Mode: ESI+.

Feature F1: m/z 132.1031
86.097; 17 C5H12N+ / 116.075; 10 / 132.102; 100 precursor
Assignment: Likely formula C6H13NO2 ([M+H]+, ion C6H14NO2+). A better scan would help confirm this. Confidence 0.86. RT 358 s.
Candidates for C6H13NO2 [M+H]+, with the chance of each: Isoleucine, CCC(C)C(N)C(=O)O, p=0.24; Leucine, CC(C)CC(N)C(=O)O, p=0.04; (1-amino-3-methylbutyl) formate, CC(C)CC(N)OC=O, p=0.03; none of these, p=0.69

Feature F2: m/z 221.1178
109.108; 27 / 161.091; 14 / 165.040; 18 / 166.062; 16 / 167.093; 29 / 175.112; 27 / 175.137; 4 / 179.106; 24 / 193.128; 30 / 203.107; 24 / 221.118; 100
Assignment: Ion formula probably C13H17O3+. RT 359 s.

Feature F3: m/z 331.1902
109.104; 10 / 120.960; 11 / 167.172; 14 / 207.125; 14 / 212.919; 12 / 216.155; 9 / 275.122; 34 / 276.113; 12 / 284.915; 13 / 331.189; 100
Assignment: Ion formula probably C20H27O4+. A better scan would help confirm this. Some main peaks are unassigned, so the spectrum may be mixed. RT 379 s.

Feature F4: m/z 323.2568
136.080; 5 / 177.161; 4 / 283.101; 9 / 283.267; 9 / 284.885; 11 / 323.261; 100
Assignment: Ion formula probably C20H35O3+. A better scan would help confirm this. RT 385 s.

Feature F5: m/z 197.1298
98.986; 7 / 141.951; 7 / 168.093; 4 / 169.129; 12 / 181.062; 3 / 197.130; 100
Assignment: Composition C10H17N2O2+; not identified further. A better scan would help confirm this. RT 370 s.

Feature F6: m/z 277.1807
149.007; 26 / 159.077; 14 / 161.093; 19 / 162.109; 16 / 165.057; 19 / 179.906; 5 / 193.120; 23 C12H17O2+ / 203.109; 72 C13H15O2+ / 219.138; 21 C14H19O2+ / 221.116; 100 C13H17O3+ / 222.122; 30 / 240.225; 10 / 253.920; 9 / 277.178; 51 precursor
Assignment: Composition C17H25O3+; not identified further. A better scan would help confirm this. Confidence 0.94. RT 360 s.

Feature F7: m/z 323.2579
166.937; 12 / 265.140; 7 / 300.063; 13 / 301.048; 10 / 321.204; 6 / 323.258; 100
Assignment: Ion formula probably C20H35O3+. A better scan would help confirm this. RT 381 s.

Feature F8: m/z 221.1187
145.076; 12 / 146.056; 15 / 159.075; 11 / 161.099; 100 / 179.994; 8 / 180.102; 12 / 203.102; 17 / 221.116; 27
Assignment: Ion formula probably C13H17O3+. A better scan would help confirm this. Some main peaks are unassigned, so the spectrum may be mixed. RT 367 s.

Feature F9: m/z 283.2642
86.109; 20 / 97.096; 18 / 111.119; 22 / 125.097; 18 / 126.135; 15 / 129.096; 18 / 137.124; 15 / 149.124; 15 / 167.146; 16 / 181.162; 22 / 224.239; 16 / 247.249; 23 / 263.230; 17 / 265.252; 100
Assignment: Ion formula probably C18H35O2+. Some main peaks are unassigned, so the spectrum may be mixed. RT 387 s.

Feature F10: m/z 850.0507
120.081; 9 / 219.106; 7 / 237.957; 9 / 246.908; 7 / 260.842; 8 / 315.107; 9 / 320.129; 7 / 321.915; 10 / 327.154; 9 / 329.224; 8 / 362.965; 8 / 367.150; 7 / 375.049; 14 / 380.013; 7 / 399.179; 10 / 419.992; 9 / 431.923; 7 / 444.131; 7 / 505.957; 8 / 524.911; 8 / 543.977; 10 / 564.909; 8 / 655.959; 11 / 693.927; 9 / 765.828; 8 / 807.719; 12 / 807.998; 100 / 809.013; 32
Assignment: Losses from the precursor: C3H6 to 807.998. Fragments with one fitting formula: 120.081 C8H10N+. Formula: undetermined. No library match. RT 358 s.

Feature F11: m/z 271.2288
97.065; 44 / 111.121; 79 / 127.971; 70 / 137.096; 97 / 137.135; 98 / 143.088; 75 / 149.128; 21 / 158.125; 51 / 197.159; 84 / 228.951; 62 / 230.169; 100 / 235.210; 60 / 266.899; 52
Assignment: Ion formula probably C16H31O3+. A better scan would help confirm this. RT 358 s.

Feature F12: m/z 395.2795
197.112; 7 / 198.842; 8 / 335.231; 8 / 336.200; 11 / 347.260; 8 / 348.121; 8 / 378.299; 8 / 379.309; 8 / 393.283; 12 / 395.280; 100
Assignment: Ion formula probably C21H40NaO5+. Another ion of the same compound would help confirm this. RT 373 s.

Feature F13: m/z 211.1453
98.061; 14 C5H8NO+ / 109.103; 8 / 138.128; 9 C9H16N+ / 183.145; 6 / 185.166; 4 / 211.145; 100 precursor
Assignment: Ion formula probably C11H19N2O2+. Confidence 0.64. RT 370 s.
Candidates for C11H18N2O2 [M+H]+, with the chance of each: Cyclo(proline-leucine), CC(C)CC1NC(=O)C2CCCN2C1=O, p=0.34; none of these, p=0.66

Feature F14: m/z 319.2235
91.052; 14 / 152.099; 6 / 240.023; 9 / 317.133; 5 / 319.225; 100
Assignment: Ion formula probably C18H32NaO3+. RT 375 s.

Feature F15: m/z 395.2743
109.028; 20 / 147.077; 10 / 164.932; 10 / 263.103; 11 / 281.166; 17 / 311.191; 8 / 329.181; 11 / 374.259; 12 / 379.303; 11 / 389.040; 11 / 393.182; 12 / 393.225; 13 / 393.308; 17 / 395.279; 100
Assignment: Ion formula probably C21H40NaO5+. Another ion of the same compound would help confirm this. Some main peaks are unassigned, so the spectrum may be mixed. RT 371 s.

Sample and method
Sample origin: Staphylococcus epidermidis
Instrument: maXis
Sample: setting: healthy human skin isolate; medium: Tryptic Soy Broth; material: bacterial culture supernatant extract; extract: methanol
Study: Staphylococcus healthy skin isolates
Accession: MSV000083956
